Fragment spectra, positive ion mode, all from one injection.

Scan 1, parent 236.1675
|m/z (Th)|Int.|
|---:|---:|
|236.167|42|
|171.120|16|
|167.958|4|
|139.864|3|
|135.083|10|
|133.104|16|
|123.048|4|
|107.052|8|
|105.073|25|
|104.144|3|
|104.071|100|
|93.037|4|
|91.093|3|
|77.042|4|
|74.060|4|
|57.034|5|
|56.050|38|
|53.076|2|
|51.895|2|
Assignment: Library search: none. Ranked ion formulas (unconfirmed): C11H26NO2S+ 0.85. The first would be C11H25NO2S as [M+H]+. If C11H26NO2S+: fragments: 171.120 C10H19S+, 135.083 C6H15OS+, 133.104 C7H17S+, 107.052 C4H11OS+, 104.071 C4H10NO2+, 74.060 C3H8NO+, 57.034 C3H5O+, 56.050 C3H6N+. Retention 270 s.

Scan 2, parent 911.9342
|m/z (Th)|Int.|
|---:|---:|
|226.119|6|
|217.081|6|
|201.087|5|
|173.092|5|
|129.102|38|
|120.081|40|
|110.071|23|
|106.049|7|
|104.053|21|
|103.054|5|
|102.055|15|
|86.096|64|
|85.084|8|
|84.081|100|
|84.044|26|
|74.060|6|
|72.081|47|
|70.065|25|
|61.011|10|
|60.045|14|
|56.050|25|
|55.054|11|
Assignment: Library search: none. No confident formula. Small ions: 173.092 C7H13N2O3+, 129.102 C6H13N2O+, 120.081 C8H10N+, 110.071 C5H8N3+, 106.049 C3H8NO3+, 103.054 C8H7+, 102.055 C4H8NO2+, 86.096 C5H12N+, 84.081 C5H10N+, 84.044 C4H6NO+, 74.060 C3H8NO+, 72.081 C4H10N+, 70.065 C4H8N+, 60.045 C2H6NO+, 56.050 C3H6N+, 55.054 C4H7+. Retention 281 s.

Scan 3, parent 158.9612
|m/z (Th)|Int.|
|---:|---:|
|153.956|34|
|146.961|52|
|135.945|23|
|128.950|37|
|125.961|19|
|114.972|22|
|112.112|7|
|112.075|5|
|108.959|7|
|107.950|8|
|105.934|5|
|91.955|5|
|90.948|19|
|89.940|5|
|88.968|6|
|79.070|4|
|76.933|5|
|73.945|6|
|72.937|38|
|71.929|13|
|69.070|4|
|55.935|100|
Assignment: Likely inorganic or metal-containing ion. Estimated probability 0.80. Retention 272 s.

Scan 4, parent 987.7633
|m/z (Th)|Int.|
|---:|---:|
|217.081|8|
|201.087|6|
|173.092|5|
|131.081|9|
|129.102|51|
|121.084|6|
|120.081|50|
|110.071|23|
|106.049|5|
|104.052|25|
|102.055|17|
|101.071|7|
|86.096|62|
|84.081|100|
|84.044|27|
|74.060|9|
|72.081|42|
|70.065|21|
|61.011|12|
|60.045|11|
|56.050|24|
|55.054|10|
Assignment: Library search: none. No confident formula. Small ions: 173.092 C7H13N2O3+, 131.081 C5H11N2O2+, 129.102 C6H13N2O+, 120.081 C8H10N+, 110.071 C5H8N3+, 106.049 C3H8NO3+, 102.055 C4H8NO2+, 101.071 C4H9N2O+, 86.096 C5H12N+, 84.081 C5H10N+, 84.044 C4H6NO+, 74.060 C3H8NO+, 72.081 C4H10N+, 70.065 C4H8N+, 60.045 C2H6NO+, 56.050 C3H6N+, 55.054 C4H7+. Retention 282 s.

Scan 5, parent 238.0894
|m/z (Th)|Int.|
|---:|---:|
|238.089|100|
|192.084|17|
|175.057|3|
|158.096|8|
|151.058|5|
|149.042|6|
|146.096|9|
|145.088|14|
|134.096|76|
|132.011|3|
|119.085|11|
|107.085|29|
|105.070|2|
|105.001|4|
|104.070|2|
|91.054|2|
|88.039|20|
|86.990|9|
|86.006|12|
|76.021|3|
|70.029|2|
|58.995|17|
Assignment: Tentatively 2-(3,4-dimethylphenyl)-1,3-thiazolidine-4-carboxylic acid, Cc1ccc(C2NC(C(=O)O)CS2)cc1C or a related isomer (C12H15NO2S, [M+H]+). Class: Carboxylic acids and derivatives. Estimated probability 0.51. Retention 284 s.
Chance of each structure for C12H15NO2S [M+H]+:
2-(3,5-dimethylphenyl)-1,3-thiazolidine-4-carboxylic acid, Cc1cc(C)cc(C2NC(C(=O)O)CS2)c1 (0.30)
2-(3,4-dimethylphenyl)-1,3-thiazolidine-4-carboxylic acid, Cc1ccc(C2NC(C(=O)O)CS2)cc1C (0.27)
2-(2,5-dimethylphenyl)-1,3-thiazolidine-4-carboxylic acid, Cc1ccc(C)c(C2NC(C(=O)O)CS2)c1 (0.03)
not listed (0.40)
Annotated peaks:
238.089 C12H16NO2S+ precursor
192.084 C11H14NS+
175.057 C11H11S+
158.096 C11H12N+
151.058 C9H11S+
149.042 C9H9S+
146.096 C10H12N+
145.088 C10H11N+•
134.096 C9H12N+
119.085 C9H11+
107.085 C8H11+
105.001 C3H5O2S+
88.039 C3H6NO2+
86.990 C3H3OS+
86.006 C3H4NS+
58.995 C2H3S+

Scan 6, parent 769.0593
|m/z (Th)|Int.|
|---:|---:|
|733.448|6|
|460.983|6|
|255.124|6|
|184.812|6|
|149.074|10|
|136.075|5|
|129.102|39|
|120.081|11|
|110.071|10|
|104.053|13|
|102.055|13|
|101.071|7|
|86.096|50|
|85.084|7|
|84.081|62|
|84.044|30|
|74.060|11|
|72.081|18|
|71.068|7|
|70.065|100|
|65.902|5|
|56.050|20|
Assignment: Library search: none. No confident formula. Small ions: 136.075 C8H10NO+, 129.102 C6H13N2O+, 120.081 C8H10N+, 110.071 C5H8N3+, 102.055 C4H8NO2+, 101.071 C4H9N2O+, 86.096 C5H12N+, 84.081 C5H10N+, 84.044 C4H6NO+, 74.060 C3H8NO+, 72.081 C4H10N+, 70.065 C4H8N+, 56.050 C3H6N+. Retention 278 s.

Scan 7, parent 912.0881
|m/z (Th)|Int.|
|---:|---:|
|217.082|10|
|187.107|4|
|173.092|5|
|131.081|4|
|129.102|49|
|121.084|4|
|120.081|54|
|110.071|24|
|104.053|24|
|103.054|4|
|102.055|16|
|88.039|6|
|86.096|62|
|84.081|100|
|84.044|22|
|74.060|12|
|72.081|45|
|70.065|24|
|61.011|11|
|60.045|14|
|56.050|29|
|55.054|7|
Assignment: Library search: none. No confident formula. Small ions: 129.102 C6H13N2O+, 120.081 C8H10N+, 110.071 C5H8N3+, 102.055 C4H8NO2+, 88.039 C3H6NO2+, 86.096 C5H12N+, 84.081 C5H10N+, 84.044 C4H6NO+, 74.060 C3H8NO+, 72.081 C4H10N+, 70.065 C4H8N+, 60.045 C2H6NO+, 56.050 C3H6N+, 55.054 C4H7+. Retention 282 s.

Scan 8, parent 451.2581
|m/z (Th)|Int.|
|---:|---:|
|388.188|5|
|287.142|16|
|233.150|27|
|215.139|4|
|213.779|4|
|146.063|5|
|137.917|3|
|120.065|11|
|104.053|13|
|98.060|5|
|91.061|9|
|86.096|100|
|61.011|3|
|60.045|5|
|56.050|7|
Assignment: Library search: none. Ranked ion formulas (unconfirmed): C19H39N4O6S+ 0.39. Small ions: 120.065 C4H10NO3+, 86.096 C5H12N+, 60.045 C2H6NO+, 56.050 C3H6N+. Retention 276 s.

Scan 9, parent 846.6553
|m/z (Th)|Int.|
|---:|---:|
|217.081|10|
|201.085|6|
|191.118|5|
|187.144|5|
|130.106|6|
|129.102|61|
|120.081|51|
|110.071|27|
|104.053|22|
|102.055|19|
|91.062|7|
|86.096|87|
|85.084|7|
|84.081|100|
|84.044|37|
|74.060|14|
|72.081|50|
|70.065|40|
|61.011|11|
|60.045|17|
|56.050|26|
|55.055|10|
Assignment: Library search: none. No confident formula. Small ions: 129.102 C6H13N2O+, 120.081 C8H10N+, 110.071 C5H8N3+, 102.055 C4H8NO2+, 86.096 C5H12N+, 84.081 C5H10N+, 84.044 C4H6NO+, 74.060 C3H8NO+, 72.081 C4H10N+, 70.065 C4H8N+, 60.045 C2H6NO+, 56.050 C3H6N+, 55.055 C4H7+. Retention 283 s.

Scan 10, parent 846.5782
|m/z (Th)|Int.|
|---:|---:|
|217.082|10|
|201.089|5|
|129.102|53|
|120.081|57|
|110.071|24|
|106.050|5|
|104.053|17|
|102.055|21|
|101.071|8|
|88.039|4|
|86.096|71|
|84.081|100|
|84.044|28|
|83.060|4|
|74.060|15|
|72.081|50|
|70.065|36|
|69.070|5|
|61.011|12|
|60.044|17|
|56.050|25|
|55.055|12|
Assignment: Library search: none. No confident formula. Small ions: 129.102 C6H13N2O+, 120.081 C8H10N+, 110.071 C5H8N3+, 102.055 C4H8NO2+, 101.071 C4H9N2O+, 86.096 C5H12N+, 84.081 C5H10N+, 84.044 C4H6NO+, 74.060 C3H8NO+, 72.081 C4H10N+, 70.065 C4H8N+, 69.070 C5H9+, 60.044 C2H6NO+, 56.050 C3H6N+, 55.055 C4H7+. Retention 282 s.

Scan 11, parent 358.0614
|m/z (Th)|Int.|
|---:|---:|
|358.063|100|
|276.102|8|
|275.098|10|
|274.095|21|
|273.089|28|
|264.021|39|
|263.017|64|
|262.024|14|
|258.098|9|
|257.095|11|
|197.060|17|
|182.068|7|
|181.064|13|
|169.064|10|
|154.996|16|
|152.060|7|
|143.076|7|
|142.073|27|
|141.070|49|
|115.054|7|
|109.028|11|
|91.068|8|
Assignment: Likely metal adduct ion. Estimated probability 0.66. Retention 278 s.

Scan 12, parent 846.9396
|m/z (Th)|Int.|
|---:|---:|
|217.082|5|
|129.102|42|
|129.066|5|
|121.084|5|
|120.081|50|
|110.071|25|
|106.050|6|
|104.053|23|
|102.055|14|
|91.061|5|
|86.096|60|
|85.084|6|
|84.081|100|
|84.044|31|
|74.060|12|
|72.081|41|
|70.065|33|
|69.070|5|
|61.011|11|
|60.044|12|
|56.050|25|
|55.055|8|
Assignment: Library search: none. No confident formula. Small ions: 129.102 C6H13N2O+, 120.081 C8H10N+, 110.071 C5H8N3+, 106.050 C3H8NO3+, 102.055 C4H8NO2+, 86.096 C5H12N+, 84.081 C5H10N+, 84.044 C4H6NO+, 74.060 C3H8NO+, 72.081 C4H10N+, 70.065 C4H8N+, 60.044 C2H6NO+, 56.050 C3H6N+, 55.055 C4H7+. Retention 282 s.

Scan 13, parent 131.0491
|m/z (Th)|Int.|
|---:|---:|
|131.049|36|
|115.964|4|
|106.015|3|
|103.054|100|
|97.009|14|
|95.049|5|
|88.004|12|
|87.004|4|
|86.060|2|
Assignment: Tentatively Cinnamic acid, O=C(O)C=Cc1ccccc1 (C9H8O2, [M+H-H2O]+). Estimated probability 0.68. Retention 269 s.
Chance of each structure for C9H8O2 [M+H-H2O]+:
Cinnamic acid, O=C(O)C=Cc1ccccc1 (0.68)
not listed (0.32)
Annotated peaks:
131.049 C9H7O+ precursor
103.054 C8H7+

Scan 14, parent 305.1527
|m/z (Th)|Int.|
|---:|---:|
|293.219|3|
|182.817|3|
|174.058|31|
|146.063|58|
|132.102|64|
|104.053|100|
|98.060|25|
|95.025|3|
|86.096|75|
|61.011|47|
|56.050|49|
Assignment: Tentatively N-acetyl-methionyl-leucine, CSCCC(NC(C)=O)C(=O)NC(CC(C)C)C(=O)O or a related isomer (C13H24N2O4S, [M+H]+). Estimated probability 0.51. Retention 274 s.
Chance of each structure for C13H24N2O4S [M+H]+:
N-acetyl-methionyl-leucine, CSCCC(NC(C)=O)C(=O)NC(CC(C)C)C(=O)O (0.42)
N-acetyl-methionyl-isoleucine, CCC(C)C(NC(=O)C(CCSC)NC(C)=O)C(=O)O (0.10)
not listed (0.48)
Annotated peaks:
174.058 C7H12NO2S+
146.063 C6H12NOS+
132.102 C6H14NO2+
104.053 C4H10NS+
98.060 C5H8NO+
86.096 C5H12N+
61.011 C2H5S+
56.050 C3H6N+

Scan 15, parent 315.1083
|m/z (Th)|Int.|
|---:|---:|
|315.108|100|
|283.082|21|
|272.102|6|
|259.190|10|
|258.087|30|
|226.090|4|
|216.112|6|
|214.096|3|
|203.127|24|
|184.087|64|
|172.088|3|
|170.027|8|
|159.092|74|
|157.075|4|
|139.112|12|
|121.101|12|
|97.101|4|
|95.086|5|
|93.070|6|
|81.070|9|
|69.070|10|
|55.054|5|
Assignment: Ion formula probably C15H15N4O4+. Estimated probability 0.60. Retention 268 s.
Annotated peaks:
315.108 C15H15N4O4+ precursor
283.082 C14H11N4O3+
258.087 C13H12N3O3+
216.112 C12H14N3O+
184.087 C11H10N3+
172.088 C10H10N3+
159.092 C10H11N2+
157.075 C10H9N2+
95.086 C7H11+
93.070 C7H9+
81.070 C6H9+
69.070 C5H9+
55.054 C4H7+

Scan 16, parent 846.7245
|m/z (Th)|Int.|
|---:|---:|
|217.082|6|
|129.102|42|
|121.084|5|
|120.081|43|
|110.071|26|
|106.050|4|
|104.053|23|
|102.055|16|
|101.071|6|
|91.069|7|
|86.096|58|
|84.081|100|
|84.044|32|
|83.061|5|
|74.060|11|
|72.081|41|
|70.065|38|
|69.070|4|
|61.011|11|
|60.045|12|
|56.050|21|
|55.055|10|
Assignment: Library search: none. No confident formula. Small ions: 129.102 C6H13N2O+, 120.081 C8H10N+, 110.071 C5H8N3+, 102.055 C4H8NO2+, 101.071 C4H9N2O+, 86.096 C5H12N+, 84.081 C5H10N+, 84.044 C4H6NO+, 74.060 C3H8NO+, 72.081 C4H10N+, 70.065 C4H8N+, 60.045 C2H6NO+, 56.050 C3H6N+, 55.055 C4H7+. Retention 284 s.

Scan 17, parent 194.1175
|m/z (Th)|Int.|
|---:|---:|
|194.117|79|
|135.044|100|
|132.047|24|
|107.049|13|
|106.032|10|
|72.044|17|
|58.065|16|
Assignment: Tentatively (4-carboxyphenyl)methyl-trimethylazanium, C[N+](C)(C)Cc1ccc(C(=O)O)cc1 (C11H16NO2, [M]+). Estimated probability 0.55. Retention 283 s.
Chance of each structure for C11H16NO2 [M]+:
(4-carboxyphenyl)methyl-trimethylazanium, C[N+](C)(C)Cc1ccc(C(=O)O)cc1 (0.55)
(3-carboxyphenyl)methyl-trimethylazanium, C[N+](C)(C)Cc1cccc(C(=O)O)c1 (0.06)
not listed (0.39)
Annotated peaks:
194.117 C11H16NO2+ precursor
135.044 C8H7O2+
107.049 C7H7O+
72.044 C3H6NO+
58.065 C3H8N+

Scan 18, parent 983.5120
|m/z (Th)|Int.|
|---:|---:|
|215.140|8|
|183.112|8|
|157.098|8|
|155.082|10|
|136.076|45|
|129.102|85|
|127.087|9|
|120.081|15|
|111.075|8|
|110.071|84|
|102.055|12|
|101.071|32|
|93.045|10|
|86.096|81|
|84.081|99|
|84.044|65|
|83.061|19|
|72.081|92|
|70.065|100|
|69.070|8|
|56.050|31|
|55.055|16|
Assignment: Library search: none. No confident formula. Small ions: 155.082 C7H11N2O2+, 136.076 C8H10NO+, 129.102 C6H13N2O+, 127.087 C6H11N2O+, 120.081 C8H10N+, 110.071 C5H8N3+, 102.055 C4H8NO2+, 101.071 C4H9N2O+, 93.045 C5H5N2+, 86.096 C5H12N+, 84.081 C5H10N+, 84.044 C4H6NO+, 83.061 C4H7N2+, 72.081 C4H10N+, 70.065 C4H8N+, 69.070 C5H9+, 56.050 C3H6N+, 55.055 C4H7+. Retention 268 s.

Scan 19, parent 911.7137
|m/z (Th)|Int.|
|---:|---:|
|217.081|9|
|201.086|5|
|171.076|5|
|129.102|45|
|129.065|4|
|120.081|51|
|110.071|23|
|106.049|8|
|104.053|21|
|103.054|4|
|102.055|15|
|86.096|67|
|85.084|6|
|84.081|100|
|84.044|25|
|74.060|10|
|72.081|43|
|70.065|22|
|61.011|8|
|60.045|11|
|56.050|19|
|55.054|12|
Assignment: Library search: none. No confident formula. Small ions: 129.102 C6H13N2O+, 120.081 C8H10N+, 110.071 C5H8N3+, 106.049 C3H8NO3+, 102.055 C4H8NO2+, 86.096 C5H12N+, 84.081 C5H10N+, 84.044 C4H6NO+, 74.060 C3H8NO+, 72.081 C4H10N+, 70.065 C4H8N+, 60.045 C2H6NO+, 56.050 C3H6N+, 55.054 C4H7+. Retention 281 s.

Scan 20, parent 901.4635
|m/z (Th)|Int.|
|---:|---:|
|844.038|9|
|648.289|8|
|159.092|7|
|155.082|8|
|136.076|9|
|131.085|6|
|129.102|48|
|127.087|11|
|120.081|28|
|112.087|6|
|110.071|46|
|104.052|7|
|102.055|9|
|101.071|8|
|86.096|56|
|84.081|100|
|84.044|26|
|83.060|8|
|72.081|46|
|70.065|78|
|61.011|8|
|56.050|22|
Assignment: Ion formula probably C41H66N8NaO13+. Another ion of the same compound would help confirm this. Estimated probability 0.61. Retention 276 s.
Annotated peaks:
159.092 C10H11N2+
155.082 C7H11N2O2+
136.076 C8H10NO+
131.085 C10H11+
129.102 C6H13N2O+
127.087 C6H11N2O+
120.081 C8H10N+
112.087 C5H10N3+
110.071 C5H8N3+
102.055 C4H8NO2+
101.071 C4H9N2O+
86.096 C5H12N+
84.081 C5H10N+
84.044 C4H6NO+
83.060 C4H7N2+
72.081 C4H10N+
70.065 C4H8N+
56.050 C3H6N+

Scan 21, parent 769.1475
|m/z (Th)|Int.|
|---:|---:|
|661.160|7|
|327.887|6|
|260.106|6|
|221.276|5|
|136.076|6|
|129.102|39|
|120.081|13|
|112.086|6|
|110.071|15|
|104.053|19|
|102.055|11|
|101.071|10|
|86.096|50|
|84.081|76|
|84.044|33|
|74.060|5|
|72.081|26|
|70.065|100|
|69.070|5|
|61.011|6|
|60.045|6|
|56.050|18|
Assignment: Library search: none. No confident formula. Small ions: 136.076 C8H10NO+, 129.102 C6H13N2O+, 120.081 C8H10N+, 112.086 C5H10N3+, 110.071 C5H8N3+, 102.055 C4H8NO2+, 101.071 C4H9N2O+, 86.096 C5H12N+, 84.081 C5H10N+, 84.044 C4H6NO+, 74.060 C3H8NO+, 72.081 C4H10N+, 70.065 C4H8N+, 69.070 C5H9+, 60.045 C2H6NO+, 56.050 C3H6N+. Retention 279 s.

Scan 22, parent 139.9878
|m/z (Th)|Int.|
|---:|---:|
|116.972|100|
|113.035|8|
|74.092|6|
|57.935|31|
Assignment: Likely inorganic or metal-containing ion. Estimated probability 0.65. Retention 279 s.

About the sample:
Organism or sample type: Mus musculus
MS platform: Q Exactive
Study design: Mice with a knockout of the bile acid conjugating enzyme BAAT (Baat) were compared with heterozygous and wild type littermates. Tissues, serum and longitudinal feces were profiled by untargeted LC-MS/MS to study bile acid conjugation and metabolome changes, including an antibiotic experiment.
Sample metadata: genotype: wild type; material: kidney; extract: 70% methanol
Dataset: BAAT knockout mouse metabolome
Keywords: Mouse, bile acid, BAAT
Repository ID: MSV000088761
